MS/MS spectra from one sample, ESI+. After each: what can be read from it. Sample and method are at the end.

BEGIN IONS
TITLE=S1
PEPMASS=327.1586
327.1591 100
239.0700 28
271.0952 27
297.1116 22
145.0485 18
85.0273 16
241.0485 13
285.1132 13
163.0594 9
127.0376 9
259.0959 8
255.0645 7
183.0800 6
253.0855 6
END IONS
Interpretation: Mass differences fit C4H8 to 271.0952, C5H8 to 259.0959. Formula candidates: C20H23O4+ (score 0.86, explains 83%). If C20H23O4+: main product ions: 297.1116 C18H17O4+, 271.0952 C16H15O4+, 259.0959 C15H15O4+, 255.0645 C15H11O4+, 253.0855 C16H13O3+, 241.0485 C14H9O4+, 239.0700 C15H11O3+, 183.0800 C13H11O+, 145.0485 C6H9O4+, 127.0376 C6H7O3+, 85.0273 C4H5O2+. RT = 0.4 min

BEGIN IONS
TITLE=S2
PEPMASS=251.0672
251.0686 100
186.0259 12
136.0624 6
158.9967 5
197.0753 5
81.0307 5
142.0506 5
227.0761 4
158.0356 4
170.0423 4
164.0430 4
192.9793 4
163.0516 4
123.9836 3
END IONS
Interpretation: No annotation. RT = 0.4 min

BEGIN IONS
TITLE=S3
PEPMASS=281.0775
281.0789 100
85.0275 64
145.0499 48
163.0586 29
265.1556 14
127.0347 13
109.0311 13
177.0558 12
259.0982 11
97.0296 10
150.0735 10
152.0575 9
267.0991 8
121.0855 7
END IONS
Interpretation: Ion formula probably C15H14NaO4+. This scan alone may not settle the call. RT = 0.4 min

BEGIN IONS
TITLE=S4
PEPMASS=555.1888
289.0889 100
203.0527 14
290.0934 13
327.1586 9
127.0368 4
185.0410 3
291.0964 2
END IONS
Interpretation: Ion formula probably C20H36NaO16+. Estimated probability 0.78. RT = 0.4 min.
Annotated peaks: 127.0368 C4H8NaO3+

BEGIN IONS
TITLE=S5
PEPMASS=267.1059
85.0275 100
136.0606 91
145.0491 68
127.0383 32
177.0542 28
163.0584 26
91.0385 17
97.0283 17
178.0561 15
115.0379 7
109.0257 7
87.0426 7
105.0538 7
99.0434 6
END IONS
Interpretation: Ion formula probably C10H19O8+. Estimated probability 0.57. RT = 0.5 min.
Annotated peaks: 85.0275 C4H5O2+ (C6H14O6 lost) | 87.0426 C4H7O2+ (C6H12O6 lost) | 91.0385 C3H7O3+ (C7H12O5 lost) | 97.0283 C5H5O2+ (C5H14O6 lost) | 99.0434 C5H7O2+ (C5H12O6 lost) | 105.0538 C4H9O3+ (C6H10O5 lost) | 115.0379 C5H7O3+ (C5H12O5 lost) | 127.0383 C6H7O3+ (C4H12O5 lost) | 145.0491 C6H9O4+ (C4H10O4 lost) | 163.0584 C6H11O5+ (C4H8O3 lost) | 177.0542 C10H9O3+ (H10O5 lost)

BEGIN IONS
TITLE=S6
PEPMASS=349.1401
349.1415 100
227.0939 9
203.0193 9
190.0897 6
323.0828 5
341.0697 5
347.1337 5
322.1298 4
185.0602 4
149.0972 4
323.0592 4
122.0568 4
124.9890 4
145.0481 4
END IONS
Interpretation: Ion formula C20H22NaO4+; adduct and structure open. This ion alone may not settle the call. RT = 0.5 min

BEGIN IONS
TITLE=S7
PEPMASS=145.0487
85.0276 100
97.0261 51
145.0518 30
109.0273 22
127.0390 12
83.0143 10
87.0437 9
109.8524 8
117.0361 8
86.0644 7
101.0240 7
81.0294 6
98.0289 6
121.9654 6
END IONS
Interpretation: Ion formula C6H9O4+; adduct and structure open. This scan alone may not settle the call. Estimated probability 0.96. RT = 0.5 min.
Annotated peaks: 85.0276 C4H5O2+ (C2H4O2 lost) | 87.0437 C4H7O2+ (C2H2O2 lost) | 101.0240 C4H5O3+ (C2H4O lost) | 109.0273 C6H5O2+ (2 H2O lost) | 127.0390 C6H7O3+ (H2O lost)

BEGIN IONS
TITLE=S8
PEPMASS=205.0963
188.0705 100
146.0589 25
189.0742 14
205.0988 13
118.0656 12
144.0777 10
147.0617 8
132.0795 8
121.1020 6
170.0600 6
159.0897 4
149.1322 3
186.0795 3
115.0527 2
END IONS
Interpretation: Likely Tryptophan, NC(Cc1c[nH]c2ccccc12)C(=O)O (C11H12N2O2, [M+H]+). Likely class: Indoles and derivatives. Estimated probability 0.81. RT = 0.5 min.
Candidates for C11H12N2O2 [M+H]+, with the chance of each: 0.81 Tryptophan, NC(Cc1c[nH]c2ccccc12)C(=O)O | 0.19 none of these
Annotated peaks: 118.0656 C8H8N+ (piece *c1c[nH]c2ccccc12) | 132.0795 C9H10N+ (piece *Cc1c[nH]c2ccccc12) | 146.0589 C9H8NO+ (C2H5NO lost) | 170.0600 C11H8NO+ (H2O + NH3 lost) | 188.0705 C11H10NO2+ (NH3 lost)

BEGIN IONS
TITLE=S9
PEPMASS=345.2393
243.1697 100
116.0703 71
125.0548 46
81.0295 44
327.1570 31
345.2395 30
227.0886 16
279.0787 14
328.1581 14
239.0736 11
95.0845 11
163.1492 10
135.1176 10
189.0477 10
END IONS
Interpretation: Ion formula probably C20H34NaO3+. This scan alone may not settle the call. Some main peaks are unassigned, so the spectrum may be mixed. RT = 0.5 min

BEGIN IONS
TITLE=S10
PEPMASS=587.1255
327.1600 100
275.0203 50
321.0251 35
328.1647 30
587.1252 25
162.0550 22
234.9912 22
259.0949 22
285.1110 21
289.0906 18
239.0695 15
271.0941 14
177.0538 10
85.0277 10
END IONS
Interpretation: Low-mass fragments fit 85.0277 C4H5O2+. RT = 0.6 min

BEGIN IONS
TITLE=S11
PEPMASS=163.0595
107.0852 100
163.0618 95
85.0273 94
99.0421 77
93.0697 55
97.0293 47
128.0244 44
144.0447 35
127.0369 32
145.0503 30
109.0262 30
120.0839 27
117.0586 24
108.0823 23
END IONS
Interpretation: Ion formula C6H11O5+; adduct and structure open. This scan alone may not settle the call. RT = 0.6 min

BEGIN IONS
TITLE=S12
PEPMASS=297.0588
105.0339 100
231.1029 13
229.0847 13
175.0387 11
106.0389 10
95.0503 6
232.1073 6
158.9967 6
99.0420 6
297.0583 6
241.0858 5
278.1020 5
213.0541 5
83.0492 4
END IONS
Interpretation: Ion formula probably C13H13O8+. This scan alone may not settle the call. Estimated probability 0.79. RT = 0.6 min.
Annotated peaks: 83.0492 C5H7O+ | 105.0339 C7H5O+ (C6H8O7 lost) | 175.0387 C10H7O3+ (C3H6O5 lost) | 297.0583 C13H13O8+ (precursor)

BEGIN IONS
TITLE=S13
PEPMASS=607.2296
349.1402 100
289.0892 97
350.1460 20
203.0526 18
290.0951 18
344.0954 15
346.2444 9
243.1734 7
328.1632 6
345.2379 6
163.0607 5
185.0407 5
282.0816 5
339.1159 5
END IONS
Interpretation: C35H36NaO8+; most likely C35H36O8 as [M+Na]+. No structure assigned. Estimated probability 0.81. RT = 0.6 min.
Annotated peaks: 185.0407 C6H10NaO5+ | 243.1734 C17H23O+

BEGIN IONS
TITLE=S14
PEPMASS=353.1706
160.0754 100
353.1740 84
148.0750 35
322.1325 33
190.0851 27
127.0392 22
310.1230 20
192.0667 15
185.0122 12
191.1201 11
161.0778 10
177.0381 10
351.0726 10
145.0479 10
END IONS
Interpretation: Low-mass fragments fit 127.0392 C6H7O3+. RT = 0.7 min

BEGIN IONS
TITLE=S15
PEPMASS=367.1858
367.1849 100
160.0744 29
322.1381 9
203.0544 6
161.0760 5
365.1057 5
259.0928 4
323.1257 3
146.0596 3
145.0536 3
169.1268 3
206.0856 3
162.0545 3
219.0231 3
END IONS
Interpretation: Ion formula probably C18H27N2O6+. This scan alone may not settle the call. Estimated probability 0.81. RT = 0.7 min.
Candidates for C18H26N2O6 [M+H]+, with the chance of each: 0.06 CN(C)CCc1c[nH]c2cccc(OC3(CO)OC(CO)C(O)C3O)c12 | 0.05 CN(C)CCc1c[nH]c2ccc(OC3OC(CO)C(O)C(O)C3O)cc12 | 0.89 none of these
Annotated peaks: 146.0596 C9H8NO+ | 160.0744 C10H10NO+ | 162.0545 C9H8NO2+ | 203.0544 C8H11O6+ (C10H16N2 lost) | 259.0928 C10H15N2O6+ (C8H12 lost) | 322.1381 C17H22O6+• | 367.1849 C18H27N2O6+ (precursor)

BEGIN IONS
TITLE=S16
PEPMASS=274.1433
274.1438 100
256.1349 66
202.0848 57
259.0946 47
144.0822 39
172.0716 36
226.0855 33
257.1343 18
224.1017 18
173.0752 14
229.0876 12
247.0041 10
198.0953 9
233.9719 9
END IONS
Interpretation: C16H20NO3+; most likely C16H19NO3 as [M+H]+. No structure assigned. RT = 0.7 min

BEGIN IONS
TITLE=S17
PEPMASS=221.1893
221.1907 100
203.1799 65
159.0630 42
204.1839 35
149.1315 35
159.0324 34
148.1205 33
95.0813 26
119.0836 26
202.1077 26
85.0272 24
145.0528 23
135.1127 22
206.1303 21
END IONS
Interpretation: Low-mass fragments fit 149.1315 C11H17+. RT = 0.8 min

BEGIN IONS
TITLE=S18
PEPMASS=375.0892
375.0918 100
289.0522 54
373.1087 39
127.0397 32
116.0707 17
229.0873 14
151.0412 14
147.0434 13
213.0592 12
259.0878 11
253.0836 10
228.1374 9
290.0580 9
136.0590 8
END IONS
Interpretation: Ion formula probably C15H19O11+. This scan alone may not settle the call. RT = 0.8 min

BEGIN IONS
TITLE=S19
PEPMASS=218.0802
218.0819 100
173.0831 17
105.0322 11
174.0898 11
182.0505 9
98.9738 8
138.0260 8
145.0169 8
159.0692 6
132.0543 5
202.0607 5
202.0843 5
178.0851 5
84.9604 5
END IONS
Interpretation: Ion formula probably C12H12NO3+. RT = 0.8 min

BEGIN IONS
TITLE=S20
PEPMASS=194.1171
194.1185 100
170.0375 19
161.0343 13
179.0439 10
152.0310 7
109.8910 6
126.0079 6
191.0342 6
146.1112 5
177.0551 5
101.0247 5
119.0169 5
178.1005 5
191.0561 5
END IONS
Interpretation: Not annotated. RT = 0.9 min

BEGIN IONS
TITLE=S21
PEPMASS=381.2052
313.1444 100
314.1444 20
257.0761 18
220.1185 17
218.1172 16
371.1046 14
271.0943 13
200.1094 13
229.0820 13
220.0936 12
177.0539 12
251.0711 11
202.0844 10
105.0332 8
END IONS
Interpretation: Ion formula probably C24H29O4+. This scan alone may not settle the call. RT = 0.9 min

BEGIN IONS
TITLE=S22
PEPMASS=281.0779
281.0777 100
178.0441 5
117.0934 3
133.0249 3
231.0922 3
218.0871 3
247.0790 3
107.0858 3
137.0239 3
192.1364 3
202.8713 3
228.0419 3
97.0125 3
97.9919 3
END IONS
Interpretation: Ion formula probably C15H14NaO4+. This scan alone may not settle the call. RT = 0.9 min

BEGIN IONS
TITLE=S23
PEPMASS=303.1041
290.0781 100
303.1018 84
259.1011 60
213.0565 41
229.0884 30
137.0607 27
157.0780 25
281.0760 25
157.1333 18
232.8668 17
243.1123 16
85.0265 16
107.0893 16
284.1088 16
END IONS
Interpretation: Unassigned. RT = 0.9 min

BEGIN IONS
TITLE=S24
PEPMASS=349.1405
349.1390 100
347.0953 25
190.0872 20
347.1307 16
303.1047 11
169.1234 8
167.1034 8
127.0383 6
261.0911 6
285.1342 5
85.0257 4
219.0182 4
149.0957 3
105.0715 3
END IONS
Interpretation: Ion formula C20H22NaO4+; adduct and structure open. This ion alone may not settle the call. RT = 1.1 min

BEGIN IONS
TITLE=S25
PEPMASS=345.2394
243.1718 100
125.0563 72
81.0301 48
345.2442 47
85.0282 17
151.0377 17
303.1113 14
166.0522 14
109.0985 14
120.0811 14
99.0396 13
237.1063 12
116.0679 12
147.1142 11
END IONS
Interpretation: Low-mass fragments fit 120.0811 C8H10N+, 85.0282 C4H5O2+. RT = 1.1 min

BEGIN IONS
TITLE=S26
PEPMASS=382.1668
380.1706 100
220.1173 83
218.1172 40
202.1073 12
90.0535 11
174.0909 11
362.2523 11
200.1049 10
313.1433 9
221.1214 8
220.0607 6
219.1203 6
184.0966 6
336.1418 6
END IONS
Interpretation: Ion formula probably C15H28NO10+. Estimated probability 0.81. RT = 1.2 min.
Annotated peaks: 90.0535 C3H8NO2+ | 174.0909 C11H12NO+ | 184.0966 C9H14NO3+ (C6H14O7 lost) | 200.1049 C13H14NO+ (C2H14O9 lost) | 202.1073 C9H16NO4+ (C6H12O6 lost) | 218.1172 C13H16NO2+ (C2H12O8 lost) | 220.1173 C9H18NO5+ (C6H10O5 lost)

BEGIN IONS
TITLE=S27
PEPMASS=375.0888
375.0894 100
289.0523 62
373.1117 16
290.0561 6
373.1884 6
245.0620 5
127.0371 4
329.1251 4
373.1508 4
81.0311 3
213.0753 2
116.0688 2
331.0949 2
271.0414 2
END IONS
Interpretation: C13H20NaO11+; most likely C13H20O11 as [M+Na]+. No structure assigned. Estimated probability 0.85. RT = 1.3 min.
Candidates for C13H20O11 [M+Na]+, with the chance of each: 0.15 CC(C)(OC1OC(COC(=O)CC(=O)O)C(O)C(O)C1O)C(=O)O (in silico) | 0.85 none of these
Annotated peaks: 81.0311 C3H6NaO+ | 127.0371 C4H8NaO3+ | 245.0620 C8H14NaO7+ (C5H6O4 lost) | 375.0894 C13H20NaO11+ (precursor)

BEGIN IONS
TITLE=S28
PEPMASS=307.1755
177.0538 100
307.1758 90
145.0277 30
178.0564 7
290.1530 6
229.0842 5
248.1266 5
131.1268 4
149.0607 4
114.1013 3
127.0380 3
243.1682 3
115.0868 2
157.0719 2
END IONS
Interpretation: Likely Feruloyl agmatine, COc1cc(C=CC(=O)NCCCCNC(=N)N)ccc1O (C15H22N4O3, [M+H]+). Likely class: Cinnamic acids and derivatives. Estimated probability 0.75. RT = 1.3 min.
Candidates for C15H22N4O3 [M+H]+, with the chance of each: 0.75 Feruloyl agmatine, COc1cc(C=CC(=O)NCCCCNC(=N)N)ccc1O | 0.25 none of these
Annotated peaks: 145.0277 C9H5O2+ (C6H18N4O lost) | 177.0538 C10H9O3+ feruloyl acylium | 248.1266 C14H18NO3+ (piece *CCCCNC(=O)C=Cc1ccc(O)c(OC)c1) | 307.1758 C15H23N4O3+ (precursor)

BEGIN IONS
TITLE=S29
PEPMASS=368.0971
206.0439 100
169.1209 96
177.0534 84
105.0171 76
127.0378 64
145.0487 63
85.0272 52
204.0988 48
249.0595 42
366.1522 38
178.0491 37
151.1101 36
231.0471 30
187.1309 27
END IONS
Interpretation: C16H18NO9+; most likely C16H17NO9 as [M+H]+. No structure assigned. Estimated probability 0.88. RT = 1.3 min.
Annotated peaks: 85.0272 C4H5O2+ | 105.0171 C3H5O4+ | 127.0378 C6H7O3+ | 145.0487 C6H9O4+ | 151.1101 C10H15O+ | 177.0534 C10H9O3+ (C6H9NO6 lost) | 178.0491 C9H8NO3+ (C7H10O6 lost) | 206.0439 C10H8NO4+ (C6H10O5 lost) | 249.0595 C9H13O8+ (C7H5NO lost)

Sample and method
Species: Citrus sinensis
Acquired on: maXis 4G
Preparation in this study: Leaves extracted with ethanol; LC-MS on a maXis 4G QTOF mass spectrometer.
Material: leaf
Method: maXis 4G LC-MS
Extract: ethanol
Data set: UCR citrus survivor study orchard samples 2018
